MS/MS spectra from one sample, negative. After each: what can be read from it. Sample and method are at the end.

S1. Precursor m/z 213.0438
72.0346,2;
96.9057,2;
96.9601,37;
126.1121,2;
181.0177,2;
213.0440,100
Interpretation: Likely formula C6H14O6S ([M-H]-, ion C6H13O6S-). Likely class: Organic sulfuric acids and derivatives. Estimated probability 0.76. RT = 3.2 min.
Possible structures for C6H14O6S [M-H]- (probability): 0.13 [3-methoxy-2-(methoxymethyl)propyl] hydrogen sulfate, COCC(COC)COS(=O)(=O)O | 0.87 other
Peak assignments: m/z 96.9601 HO4S- | m/z 181.0177 C5H9O5S- (CH4O lost) | m/z 213.0440 precursor

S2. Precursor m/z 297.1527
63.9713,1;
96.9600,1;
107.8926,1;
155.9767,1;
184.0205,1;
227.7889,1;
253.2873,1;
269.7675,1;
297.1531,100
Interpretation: The ion is C16H25O3S-. A better scan would help confirm this. RT = 3.0 min

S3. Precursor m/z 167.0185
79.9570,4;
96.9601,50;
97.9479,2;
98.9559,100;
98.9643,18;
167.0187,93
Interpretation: Reads as inorganic or metal-containing ion. Estimated probability 0.80. RT = 2.6 min

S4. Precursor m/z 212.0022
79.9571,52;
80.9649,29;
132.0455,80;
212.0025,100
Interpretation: Tentatively Indoxyl sulfate, O=S(=O)(O)Oc1c[nH]c2ccccc12 (C8H7NO4S, [M-H]-). Likely class: Organic sulfuric acids and derivatives. Estimated probability 0.65. RT = 2.7 min.
Possible structures for C8H7NO4S [M-H]- (probability): 0.65 Indoxyl sulfate, O=S(=O)(O)Oc1c[nH]c2ccccc12 | 0.03 O=S(=O)(O)Oc1ccc2[nH]ccc2c1 (in silico) | 0.32 other
Peak assignments: m/z 80.9649 HO3S- | m/z 132.0455 C8H6NO- (SO3 lost) | m/z 212.0025 precursor

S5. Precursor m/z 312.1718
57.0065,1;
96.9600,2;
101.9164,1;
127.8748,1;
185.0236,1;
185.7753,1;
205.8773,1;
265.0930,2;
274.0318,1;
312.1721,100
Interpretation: Ion formula probably C17H27O3S-. What was isolated is the M+1 isotope of that ion. RT = 2.8 min

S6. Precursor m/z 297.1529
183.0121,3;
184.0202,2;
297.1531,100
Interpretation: Tentatively 4-decan-3-ylbenzenesulfonic acid, CCCCCCCC(CC)c1ccc(S(=O)(=O)O)cc1 or a related isomer (C16H26O3S, [M-H]-). Likely class: Benzene and substituted derivatives. Estimated probability 0.51. RT = 2.8 min.
Possible structures for C16H26O3S [M-H]- (probability): 0.18 4-decan-2-ylbenzenesulfonic acid, CCCCCCCCC(C)c1ccc(S(=O)(=O)O)cc1 | 0.07 4-decan-3-ylbenzenesulfonic acid, CCCCCCCC(CC)c1ccc(S(=O)(=O)O)cc1 | 0.05 C10-LAS, CCCCCCC(CCC)c1ccc(S(=O)(=O)O)cc1 | 0.03 4-decan-5-ylbenzenesulfonic acid, CCCCCC(CCCC)c1ccc(S(=O)(=O)O)cc1 | 0.67 other
Peak assignments: m/z 183.0121 C8H7O3S- | m/z 184.0202 C8H8O3S-• | m/z 297.1531 precursor

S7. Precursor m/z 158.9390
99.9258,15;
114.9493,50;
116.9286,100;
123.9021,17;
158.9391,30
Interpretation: Reads as inorganic or metal-containing ion. Estimated probability 0.80. RT = 3.2 min

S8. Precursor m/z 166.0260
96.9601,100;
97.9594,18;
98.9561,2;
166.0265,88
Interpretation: Likely formula C5H10O4S ([M-H]-, ion C5H9O4S-). Likely class: Organic sulfuric acids and derivatives. What was isolated is the M+1 isotope of that ion. Estimated probability 0.93. RT = 2.6 min

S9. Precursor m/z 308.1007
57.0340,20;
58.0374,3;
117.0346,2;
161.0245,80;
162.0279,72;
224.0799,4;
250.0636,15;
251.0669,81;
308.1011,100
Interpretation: The ion is C19H15O4-. What was isolated is the M+1 isotope of that ion. RT = 3.0 min

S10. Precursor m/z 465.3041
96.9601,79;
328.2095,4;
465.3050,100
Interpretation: [M-H]- of C27H46O4S; probably cholesterol sulfate, CC(C)CCCC(C)C1CCC2C3CC=C4CC(OS(=O)(=O)O)CCC4(C)C3CCC12C or a near isomer. Likely class: Steroids and steroid derivatives. Estimated probability 0.81. RT = 2.4 min.
Possible structures for C27H46O4S [M-H]- (probability): 0.41 cholesterol sulfate, CC(C)CCCC(C)C1CCC2C3CC=C4CC(OS(=O)(=O)O)CCC4(C)C3CCC12C | 0.11 CC(CCC(C)(C)C)C1CCC2C3CC=C4CC(OS(=O)(=O)O)CCC4(C)C3CCC12C | 0.08 CC(C)CCCC(C)C1CC2C3CC=C4CC(OS(=O)(=O)O)CCC4(C)C3CCC2(C)C1 | 0.04 5a-cholest-7-en-3b-ol sulfate, CC(C)CCCC(C)C1CCC2C3=CCC4CC(OS(=O)(=O)O)CCC4(C)C3CCC21C | 0.04 CCCCCCCCC1CCC2C3CC=C4CC(OS(=O)(=O)O)CCC4(C)C3CCC12C | 0.32 other
Peak assignments: m/z 96.9601 HO4S- | m/z 465.3050 precursor

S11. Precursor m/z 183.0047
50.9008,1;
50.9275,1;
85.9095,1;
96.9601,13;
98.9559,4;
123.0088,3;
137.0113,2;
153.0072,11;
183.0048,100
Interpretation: Likely formula C6H4N2O5 ([M-H]-, ion C6H3N2O5-). RT = 2.5 min

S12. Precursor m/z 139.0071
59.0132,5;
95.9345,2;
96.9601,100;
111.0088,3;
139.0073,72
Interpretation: Likely formula C3H8O4S ([M-H]-, ion C3H7O4S-). Estimated probability 0.78. RT = 2.9 min.
Peak assignments: m/z 59.0132 C2H3O2- (CH4O2S lost) | m/z 96.9601 HO4S- (C3H6 lost) | m/z 139.0073 precursor

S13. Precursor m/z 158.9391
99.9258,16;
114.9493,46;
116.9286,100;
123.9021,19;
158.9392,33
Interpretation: Reads as inorganic or metal-containing ion. Estimated probability 0.80. RT = 2.8 min

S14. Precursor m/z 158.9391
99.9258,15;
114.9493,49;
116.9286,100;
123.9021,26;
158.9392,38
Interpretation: Reads as inorganic or metal-containing ion. Estimated probability 0.80. RT = 2.6 min

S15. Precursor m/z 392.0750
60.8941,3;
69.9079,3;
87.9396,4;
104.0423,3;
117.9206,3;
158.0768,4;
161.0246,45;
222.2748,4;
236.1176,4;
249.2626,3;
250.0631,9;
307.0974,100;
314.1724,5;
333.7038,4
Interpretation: Ranked ion formulas (unconfirmed): C17H18N3O4S2- 0.55. Top candidate: [M-H]- of C17H19N3O4S2. Assuming C17H18N3O4S2-: fragment formulas: 250.0631 C14H8N3O2-, 161.0246 C9H5O3-. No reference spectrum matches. RT = 3.3 min

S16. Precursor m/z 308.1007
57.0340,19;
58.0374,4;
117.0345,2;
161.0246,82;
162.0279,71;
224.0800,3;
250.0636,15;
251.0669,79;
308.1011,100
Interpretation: The ion is C19H15O4-. What was isolated is the M+1 isotope of that ion. RT = 3.2 min

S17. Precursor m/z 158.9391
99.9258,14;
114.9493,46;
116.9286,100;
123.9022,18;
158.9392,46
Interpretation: Reads as inorganic or metal-containing ion. Estimated probability 0.80. RT = 3.0 min

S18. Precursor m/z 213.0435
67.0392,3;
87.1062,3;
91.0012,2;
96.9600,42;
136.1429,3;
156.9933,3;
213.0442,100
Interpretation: The ion is C6H13O6S-. A better scan would help confirm this. Estimated probability 0.92. The spectrum may be mixed. RT = 3.3 min.
Possible structures for C6H14O6S [M-H]- (probability): 0.10 [3-methoxy-2-(methoxymethyl)propyl] hydrogen sulfate, COCC(COC)COS(=O)(=O)O | 0.90 other
Peak assignments: m/z 96.9600 HO4S- | m/z 213.0442 precursor

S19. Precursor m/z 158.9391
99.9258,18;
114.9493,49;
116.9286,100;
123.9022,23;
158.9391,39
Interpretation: Reads as inorganic or metal-containing ion. Estimated probability 0.80. RT = 2.5 min

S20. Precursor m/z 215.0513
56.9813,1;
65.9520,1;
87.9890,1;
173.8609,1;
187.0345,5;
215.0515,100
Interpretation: Reads as inorganic or metal-containing ion. A better scan would help confirm this. Estimated probability 0.78. RT = 2.7 min

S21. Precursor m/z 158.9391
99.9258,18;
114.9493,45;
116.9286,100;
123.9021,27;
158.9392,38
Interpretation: Reads as inorganic or metal-containing ion. Estimated probability 0.80. RT = 2.7 min

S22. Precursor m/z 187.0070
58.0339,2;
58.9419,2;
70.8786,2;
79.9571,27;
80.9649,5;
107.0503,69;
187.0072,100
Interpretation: [M-H]- of C7H8O4S, probably p-Cresol sulfate, Cc1ccc(OS(=O)(=O)O)cc1. Likely class: Organic sulfuric acids and derivatives. Estimated probability 0.74. RT = 2.6 min.
Possible structures for C7H8O4S [M-H]- (probability): 0.74 p-Cresol sulfate, Cc1ccc(OS(=O)(=O)O)cc1 | 0.05 o-cresol sulfate, Cc1ccccc1OS(=O)(=O)O | 0.21 other
Peak assignments: m/z 80.9649 HO3S- | m/z 107.0503 C7H7O- (SO3 lost) | m/z 187.0072 precursor

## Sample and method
Species: Mus musculus
Acquired on: Thermo Exactive Plus Orbitrap
Treatment: cystine starvation
Method: HILIC, negative mode
Material: bone marrow-derived macrophages
Time: 9 h
Genotype: wild type
This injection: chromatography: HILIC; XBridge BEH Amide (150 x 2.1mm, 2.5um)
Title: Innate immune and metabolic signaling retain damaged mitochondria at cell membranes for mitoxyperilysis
